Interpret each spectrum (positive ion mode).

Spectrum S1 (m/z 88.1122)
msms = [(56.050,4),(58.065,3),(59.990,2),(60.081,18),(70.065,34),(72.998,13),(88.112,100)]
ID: C5H14N+; most likely C5H13N as [M+H]+. No structure assigned. Elutes at 19.2 min.

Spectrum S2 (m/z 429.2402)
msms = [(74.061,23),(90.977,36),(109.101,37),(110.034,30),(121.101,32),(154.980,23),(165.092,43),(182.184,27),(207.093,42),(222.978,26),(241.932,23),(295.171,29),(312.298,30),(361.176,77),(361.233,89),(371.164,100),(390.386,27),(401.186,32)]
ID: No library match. No formula scored well. By mass alone: 121.101 C9H13+, 110.034 C4H4N3O+, 109.101 C8H13+. Elutes at 19.3 min.

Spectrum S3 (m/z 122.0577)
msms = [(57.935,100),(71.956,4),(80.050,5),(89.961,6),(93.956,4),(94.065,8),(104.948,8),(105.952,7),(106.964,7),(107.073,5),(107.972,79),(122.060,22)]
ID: Reads as inorganic or metal-containing ion. Elutes at 19.3 min.

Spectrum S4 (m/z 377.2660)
msms = [(71.086,4,"C5H11+"),(313.214,99),(345.240,100,"C20H34NaO3+"),(377.268,30,"C21H38NaO4+ (precursor)")]
ID: Ion formula probably C21H38NaO4+. Elutes at 19.5 min.

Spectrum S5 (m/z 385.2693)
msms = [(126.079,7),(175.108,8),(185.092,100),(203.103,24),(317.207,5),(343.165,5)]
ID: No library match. Ranked ion formulas (unconfirmed): C20H37N2O5+ (76% of fragment height). The first would be C20H36N2O5 as [M+H]+. If C20H37N2O5+: fragments: 317.207 C15H29N2O5+, 203.103 C8H15N2O4+, 185.092 C8H13N2O3+, 175.108 C7H15N2O3+. Elutes at 19.7 min.

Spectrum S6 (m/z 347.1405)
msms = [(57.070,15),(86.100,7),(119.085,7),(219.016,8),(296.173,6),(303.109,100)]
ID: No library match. No formula scored well. By mass alone: 119.085 C9H11+, 57.070 C4H9+. Elutes at 20.3 min.

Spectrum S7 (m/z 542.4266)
msms = [(57.070,23,"C4H9+"),(71.086,21,"C5H11+"),(73.065,8,"C4H9O+"),(85.101,23,"C6H13+"),(87.044,5,"C4H7O2+"),(89.060,100,"C4H9O2+"),(99.117,4,"C7H15+"),(117.091,5,"C6H13O2+"),(133.086,45,"C6H13O3+"),(177.113,9,"C8H17O4+")]
ID: Tentatively CCCCCCCCCCCOCCOCCOCCOCCOCCOCCOCCOCCO or a related isomer (C27H56O9, [M+NH4]+). Class: Organooxygen compounds. Elutes at 20.3 min.
Candidates for C27H56O9 [M+NH4]+, with the chance of each: CCCCCCCCCCCOCCOCCOCCOCCOCCOCCOCCOCCO 61% | other 39%

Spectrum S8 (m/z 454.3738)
msms = [(57.070,21,"C4H9+"),(71.086,20,"C5H11+"),(73.065,6,"C4H9O+"),(85.101,21,"C6H13+"),(89.060,100,"C4H9O2+"),(99.117,4,"C7H15+"),(133.086,43,"C6H13O3+"),(177.112,8,"C8H17O4+"),(304.112,7)]
ID: Tentatively CCCCCCCCCCCOCCOCCOCCOCCOCCOCCO or a related isomer (C23H48O7, [M+NH4]+). Class: Organooxygen compounds. Elutes at 20.4 min.
Candidates for C23H48O7 [M+NH4]+, with the chance of each: CCCCCCCCCCCOCCOCCOCCOCCOCCOCCO 66% | other 34%

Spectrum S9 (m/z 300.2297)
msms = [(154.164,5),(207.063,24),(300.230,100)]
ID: The ion is C18H31NNaO+. This ion alone may not settle the call. Elutes at 20.4 min.

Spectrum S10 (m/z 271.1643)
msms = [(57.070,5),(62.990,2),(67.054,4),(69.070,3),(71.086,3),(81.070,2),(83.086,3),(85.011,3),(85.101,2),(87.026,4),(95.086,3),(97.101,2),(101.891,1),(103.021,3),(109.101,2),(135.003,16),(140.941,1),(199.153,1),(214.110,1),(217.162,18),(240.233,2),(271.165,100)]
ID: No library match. No formula scored well. By mass alone: 109.101 C8H13+, 97.101 C7H13+, 95.086 C7H11+, 85.101 C6H13+, 83.086 C6H11+, 81.070 C6H9+, 71.086 C5H11+, 69.070 C5H9+, 67.054 C5H7+, 57.070 C4H9+. Elutes at 20.6 min.

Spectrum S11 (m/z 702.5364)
msms = [(57.070,6,"C4H9+"),(71.086,6,"C5H11+"),(87.044,9,"C4H7O2+"),(89.060,100,"C4H9O2+"),(133.086,54,"C6H13O3+"),(177.112,10,"C8H17O4+"),(226.952,16)]
ID: Tentatively CCCCCCCCCCCCCOCCOCCOCCOCCOCCOCCOCCOCCOCCOCCOCCO or a related isomer (C35H72O12, [M+NH4]+). Class: Organooxygen compounds. Elutes at 20.9 min.
Candidates for C35H72O12 [M+NH4]+, with the chance of each: CCCCCCCCCCCCCOCCOCCOCCOCCOCCOCCOCCOCCOCCOCCOCCO 59% | other 41%

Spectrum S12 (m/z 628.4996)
msms = [(87.044,5,"C4H7O2+"),(89.060,100,"C4H9O2+"),(133.086,65,"C6H13O3+"),(177.112,12,"C8H17O4+")]
ID: Tentatively CCCCCCCCCCCCCCOCCOCCOCCOCCOCCOCCOCCOCCOCCO or a related isomer (C32H66O10, [M+NH4]+). Class: Organooxygen compounds. Elutes at 21.2 min.
Candidates for C32H66O10 [M+NH4]+, with the chance of each: CCCCCCCCCCCCCCOCCOCCOCCOCCOCCOCCOCCOCCOCCO 65% | other 35%

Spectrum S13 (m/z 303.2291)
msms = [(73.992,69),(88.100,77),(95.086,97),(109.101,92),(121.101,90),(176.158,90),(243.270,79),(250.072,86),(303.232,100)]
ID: A weak lead: FA 18:2, C18H32O2, [M+Na]+. Elutes at 21.7 min.

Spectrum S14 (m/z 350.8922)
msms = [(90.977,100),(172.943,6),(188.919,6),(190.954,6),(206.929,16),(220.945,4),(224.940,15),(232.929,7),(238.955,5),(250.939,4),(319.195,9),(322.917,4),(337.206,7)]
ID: Reads as inorganic or metal-containing ion. Elutes at 24.8 min.

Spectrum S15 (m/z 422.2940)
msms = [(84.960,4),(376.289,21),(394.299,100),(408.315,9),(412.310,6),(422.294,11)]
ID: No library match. Ranked ion formulas (unconfirmed): C21H44NO5S+ (68% of fragment height). Precursor loses CO to 394.299, CH2O2 to 376.289. Elutes at 24.8 min.

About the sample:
Instrument: Q Exactive HF
Material: river surface water
Method: LC-HRMS Q Exactive HF, positive mode
Setting: river, Luxembourg monitoring
Extract: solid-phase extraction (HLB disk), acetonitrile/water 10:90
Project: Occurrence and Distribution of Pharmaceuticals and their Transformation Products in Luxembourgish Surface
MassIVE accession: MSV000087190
